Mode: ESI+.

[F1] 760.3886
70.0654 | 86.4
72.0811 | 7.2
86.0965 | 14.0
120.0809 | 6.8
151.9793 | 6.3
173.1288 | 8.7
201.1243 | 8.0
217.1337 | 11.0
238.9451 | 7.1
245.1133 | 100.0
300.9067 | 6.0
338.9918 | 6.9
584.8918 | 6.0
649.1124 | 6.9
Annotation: Tentative composition C36H54N7O11+. (p = 0.65). tR 4.1 min.
Peaks: 70.0654 C4H8N+ | 72.0811 C4H10N+ | 86.0965 C5H12N+ | 120.0809 C8H10N+ | 173.1288 C8H17N2O2+ | 201.1243 C9H17N2O3+ | 217.1337 C13H17N2O+ | 245.1133 C10H17N2O5+

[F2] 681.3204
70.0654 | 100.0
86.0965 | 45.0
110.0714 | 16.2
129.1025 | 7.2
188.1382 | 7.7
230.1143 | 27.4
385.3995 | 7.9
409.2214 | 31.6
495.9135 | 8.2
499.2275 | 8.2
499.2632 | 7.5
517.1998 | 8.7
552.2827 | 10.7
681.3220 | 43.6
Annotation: Tentatively CC(NC(=O)C(N)C(C)C)C(=O)N1CCCC1C(=O)NC(Cc1ccccc1)C(=O)N1CCCC1C(=O)NC(CCC(=O)O)C(=O)O or a related isomer (C32H46N6O9, [M+Na]+). Likely class: Carboxylic acids and derivatives. This ion alone may not settle the call. (p = 0.64). tR 3.9 min.
Peaks: 70.0654 C4H8N+ | 86.0965 C5H12N+ | 110.0714 C5H8N3+ | 129.1025 C6H13N2O+ | 230.1143 C9H16N3O4+ | 499.2275 C22H32N6NaO6+ | 552.2827 C29H38N5O6+ | 681.3220 C32H46N6NaO9+ precursor

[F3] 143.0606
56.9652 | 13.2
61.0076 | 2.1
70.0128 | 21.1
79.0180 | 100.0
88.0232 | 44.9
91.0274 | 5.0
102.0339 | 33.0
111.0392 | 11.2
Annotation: Fragments with one fitting formula: 102.0339 C7H4N+. tR 4.1 min.

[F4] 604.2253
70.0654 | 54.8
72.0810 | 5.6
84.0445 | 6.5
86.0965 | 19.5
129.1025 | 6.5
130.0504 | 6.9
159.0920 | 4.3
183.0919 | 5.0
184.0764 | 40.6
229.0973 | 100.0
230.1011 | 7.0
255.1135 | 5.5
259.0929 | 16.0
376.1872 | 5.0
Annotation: Fragments with one fitting formula: 130.0504 C5H8NO3+, 129.1025 C6H13N2O+, 86.0965 C5H12N+, 84.0445 C4H6NO+, 72.0810 C4H10N+, 70.0654 C4H8N+. Often a marker: 86.0965 (leucine or isoleucine immonium), 70.0654 (proline immonium); isomers are possible. tR 4.1 min.

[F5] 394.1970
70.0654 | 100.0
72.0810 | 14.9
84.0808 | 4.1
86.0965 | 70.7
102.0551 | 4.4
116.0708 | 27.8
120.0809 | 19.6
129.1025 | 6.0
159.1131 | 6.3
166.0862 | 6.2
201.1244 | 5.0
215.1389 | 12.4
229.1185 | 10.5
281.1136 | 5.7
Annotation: Tentatively Asp-Leu-Phe, CC(C)CC(NC(=O)C(N)CC(=O)O)C(=O)NC(Cc1ccccc1)C(=O)O or a related isomer (C19H27N3O6, [M+H]+). (p = 0.52). tR 4.0 min.
Ranked candidates for C19H27N3O6 [M+H]+: Leu-Asp-Phe, CC(C)CC(N)C(=O)NC(CC(=O)O)C(=O)NC(Cc1ccccc1)C(=O)O (9%) | Asp-Leu-Phe, CC(C)CC(NC(=O)C(N)CC(=O)O)C(=O)NC(Cc1ccccc1)C(=O)O (5%) | other (86%)
Peaks: 70.0654 C4H8N+ | 72.0810 C4H10N+ | 84.0808 C5H10N+ | 86.0965 C5H12N+ | 102.0551 C4H8NO2+ | 116.0708 C5H10NO2+ | 120.0809 C8H10N+ | 129.1025 C6H13N2O+ | 159.1131 C7H15N2O2+ | 166.0862 C9H12NO2+ | 201.1244 C9H17N2O3+ | 215.1389 C10H19N2O3+ | 229.1185 C10H17N2O4+ | 281.1136 C13H17N2O5+

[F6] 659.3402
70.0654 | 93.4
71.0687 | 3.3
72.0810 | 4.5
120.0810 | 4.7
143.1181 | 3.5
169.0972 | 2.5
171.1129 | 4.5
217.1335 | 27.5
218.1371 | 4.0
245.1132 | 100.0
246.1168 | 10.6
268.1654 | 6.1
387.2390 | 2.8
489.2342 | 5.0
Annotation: [M+H]+ of C32H46N6O9; probably CC(NC(=O)C(N)C(C)C)C(=O)N1CCCC1C(=O)NC(Cc1ccccc1)C(=O)N1CCCC1C(=O)NC(CCC(=O)O)C(=O)O or a near isomer. Likely class: Carboxylic acids and derivatives. (p = 0.74). tR 3.9 min.
Ranked candidates for C32H46N6O9 [M+H]+: CC(NC(=O)C(N)C(C)C)C(=O)N1CCCC1C(=O)NC(Cc1ccccc1)C(=O)N1CCCC1C(=O)NC(CCC(=O)O)C(=O)O (74%) | other (26%)
Peaks: 70.0654 C4H8N+ | 72.0810 C4H10N+ | 120.0810 C8H10N+ | 171.1129 C8H15N2O2+ | 217.1335 C13H17N2O+ | 245.1132 C10H17N2O5+ | 268.1654 C13H22N3O3+ | 489.2342 C24H33N4O7+

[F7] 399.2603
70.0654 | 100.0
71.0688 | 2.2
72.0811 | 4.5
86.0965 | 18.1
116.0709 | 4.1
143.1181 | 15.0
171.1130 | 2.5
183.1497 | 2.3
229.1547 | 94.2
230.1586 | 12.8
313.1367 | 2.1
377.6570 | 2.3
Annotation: Tentatively CCC(C)C(NC(=O)C1CCCN1C(=O)C(NC(=O)C(C)N)C(C)C)C(=O)O or a related isomer (C19H34N4O5, [M+H]+). (p = 0.52). tR 4.0 min.
Ranked candidates for C19H34N4O5 [M+H]+: CCC(C)C(NC(=O)C1CCCN1C(=O)C(NC(=O)C(C)N)C(C)C)C(=O)O (20%) | CC(C)CC(NC(=O)C1CCCN1C(=O)C(NC(=O)C(C)N)C(C)C)C(=O)O (in silico) (3%) | other (77%)
Peaks: 70.0654 C4H8N+ | 72.0811 C4H10N+ | 86.0965 C5H12N+ | 116.0709 C5H10NO2+ | 143.1181 C7H15N2O+ | 229.1547 C11H21N2O3+

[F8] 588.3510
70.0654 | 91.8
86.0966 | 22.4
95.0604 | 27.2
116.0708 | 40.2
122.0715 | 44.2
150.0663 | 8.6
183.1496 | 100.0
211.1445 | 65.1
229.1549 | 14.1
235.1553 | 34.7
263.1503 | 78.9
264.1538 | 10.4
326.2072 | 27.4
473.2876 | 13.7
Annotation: Likely formula C29H45N7O6 ([M+H]+, ion C29H46N7O6+). (p = 0.71). tR 4.0 min.
Peaks: 70.0654 C4H8N+ | 86.0966 C5H12N+ | 95.0604 C5H7N2+ | 116.0708 C5H10NO2+ | 122.0715 C6H8N3+ | 150.0663 C7H8N3O+ | 183.1496 C10H19N2O+ | 211.1445 C11H19N2O2+ | 229.1549 C11H21N2O3+ | 326.2072 C16H28N3O4+ | 473.2876 C24H37N6O4+

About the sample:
Species: Staphylococcus aureus
MS platform: Q Exactive
Preparation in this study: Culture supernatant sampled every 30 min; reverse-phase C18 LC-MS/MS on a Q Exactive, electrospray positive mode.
Time: 90 min
Method: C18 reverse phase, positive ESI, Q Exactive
Strain: USA300
Medium: RPMI + 10% LB
Material: culture supernatant
Title: U01 Staphylococcus Aureus USA300 Orbitrap Tandem MS
Keywords: RPMI, CA-MHB, Exometabolomics
Accession: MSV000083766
